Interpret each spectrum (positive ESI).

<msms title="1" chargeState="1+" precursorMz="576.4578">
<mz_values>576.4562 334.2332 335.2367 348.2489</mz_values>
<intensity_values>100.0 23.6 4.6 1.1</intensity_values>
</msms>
[M+Na]+ of C33H63NO5; probably NAGly 15:0/16:0, CCCCCCCCCCCCCCC(=O)OC(CCCCCCCC)CCCCCCC(=O)NCC(=O)O or a near isomer. Likely class: Carboxylic acids and derivatives. Confidence 0.89. Observed at 787 s.
Candidates for C33H63NO5 [M+Na]+, with the chance of each: Topostin B-553, CCCCCCCCCCCCCC(CC(=O)NCC(=O)O)OC(=O)CCCCCCCCCCCC(C)C, p=0.29; NAGly 15:0/16:0, CCCCCCCCCCCCCCC(=O)OC(CCCCCCCC)CCCCCCC(=O)NCC(=O)O, p=0.26; CC(C)CCCCCCCCCCCC(=O)OC(CCCCCCCCCCC(C)C)CC(=O)NCC(=O)O, p=0.08; CC(C)CCCCCCCCCCCC(CC(=O)NCC(=O)O)OC(=O)CCCCCCCCCCC(C)C, p=0.05; none of these, p=0.32
Assigned peaks: 576.4562: C33H63NNaO5+ (precursor); 348.2489: C19H35NNaO3+; 334.2332: C18H33NNaO3+

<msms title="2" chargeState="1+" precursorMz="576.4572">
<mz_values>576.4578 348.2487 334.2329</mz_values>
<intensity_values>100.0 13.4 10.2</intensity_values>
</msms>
[M+Na]+ of C33H63NO5; probably NAGly 15:0/16:0, CCCCCCCCCCCCCCC(=O)OC(CCCCCCCC)CCCCCCC(=O)NCC(=O)O or a near isomer. Likely class: Carboxylic acids and derivatives. This scan alone may not settle the call. Confidence 0.82. Observed at 798 s.
Candidates for C33H63NO5 [M+Na]+, with the chance of each: Topostin B-553, CCCCCCCCCCCCCC(CC(=O)NCC(=O)O)OC(=O)CCCCCCCCCCCC(C)C, p=0.26; NAGly 15:0/16:0, CCCCCCCCCCCCCCC(=O)OC(CCCCCCCC)CCCCCCC(=O)NCC(=O)O, p=0.24; CC(C)CCCCCCCCCCCC(=O)OC(CCCCCCCCCCC(C)C)CC(=O)NCC(=O)O, p=0.07; CC(C)CCCCCCCCCCCC(CC(=O)NCC(=O)O)OC(=O)CCCCCCCCCCC(C)C, p=0.05; none of these, p=0.38
Assigned peaks: 576.4578: C33H63NNaO5+ (precursor); 348.2487: C19H35NNaO3+; 334.2329: C18H33NNaO3+

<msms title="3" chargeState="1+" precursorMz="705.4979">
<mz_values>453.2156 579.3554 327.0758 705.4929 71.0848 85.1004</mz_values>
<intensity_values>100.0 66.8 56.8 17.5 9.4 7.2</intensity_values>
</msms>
Tentative composition C45H70O4P+. Likely class: Organic phosphoric acids and derivatives. Confidence 0.67. Observed at 783 s.
Candidates for C45H69O4P [M+H]+, with the chance of each: tris(2-nonylphenyl) phosphate, CCCCCCCCCc1ccccc1OP(=O)(Oc1ccccc1CCCCCCCCC)Oc1ccccc1CCCCCCCCC, p=0.09; tris[2-(7-methyloctyl)phenyl] phosphate, CC(C)CCCCCCc1ccccc1OP(=O)(Oc1ccccc1CCCCCCC(C)C)Oc1ccccc1CCCCCCC(C)C, p=0.07; tris(4-nonylphenyl) phosphate, CCCCCCCCCc1ccc(OP(=O)(Oc2ccc(CCCCCCCCC)cc2)Oc2ccc(CCCCCCCCC)cc2)cc1, p=0.07; CCCCCCC(C)(C)c1ccc(OP(=O)(Oc2ccc(C(C)(C)CCCCCC)cc2)Oc2ccc(C(C)(C)CCCCCC)cc2)cc1 (in silico), p=0.04; none of these, p=0.73
Assigned peaks: 705.4929: C45H70O4P+ (precursor); 579.3554: C36H52O4P+; 453.2156: C27H34O4P+; 327.0758: C18H16O4P+; 85.1004: C6H13+; 71.0848: C5H11+

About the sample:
Source given for the study: environmental samples
Instrument: LTQ Orbitrap Elite
Material: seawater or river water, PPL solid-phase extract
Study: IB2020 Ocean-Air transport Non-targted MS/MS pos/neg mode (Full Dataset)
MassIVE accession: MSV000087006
